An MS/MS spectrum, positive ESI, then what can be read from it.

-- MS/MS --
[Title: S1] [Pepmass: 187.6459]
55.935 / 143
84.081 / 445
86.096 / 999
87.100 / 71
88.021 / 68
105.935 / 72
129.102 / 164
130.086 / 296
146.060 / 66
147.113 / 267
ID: No formula scored well. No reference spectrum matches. Observed at 148 s.

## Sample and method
Organism or sample type: Mus musculus
Mass spectrometer: Q Exactive
Data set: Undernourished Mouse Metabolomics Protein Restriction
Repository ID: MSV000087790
